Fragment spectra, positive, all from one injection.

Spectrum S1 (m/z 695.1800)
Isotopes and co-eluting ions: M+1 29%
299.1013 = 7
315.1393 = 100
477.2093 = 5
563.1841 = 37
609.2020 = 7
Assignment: Formula candidates: C25H36N4O17P+ (92% of fragment height). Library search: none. Retention 52.2 min. Collision energy 35.

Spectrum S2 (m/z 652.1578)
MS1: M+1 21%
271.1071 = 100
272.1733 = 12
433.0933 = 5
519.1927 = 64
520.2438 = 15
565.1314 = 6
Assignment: Composition C29H31O17+; not identified further. The selected precursor is its M+1 isotope peak. Retention 52.2 min. Collision energy 35.

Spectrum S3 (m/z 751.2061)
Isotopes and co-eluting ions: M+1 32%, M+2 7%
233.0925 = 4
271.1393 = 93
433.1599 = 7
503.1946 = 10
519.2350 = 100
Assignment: Formula candidates: C28H40N4O18P+ (96% of fragment height). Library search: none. Retention 52.2 min. Collision energy 35.

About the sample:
Listed for the study as a whole: Petroselinum crispum, blank sample
Instrument: LTQ-FT (Thermo Fisher Scientific)
Sample metadata: cultivar: Paramount; organism: Petroselinum crispum; tissue: shoot
Dataset: LC-MS analysis of parsley
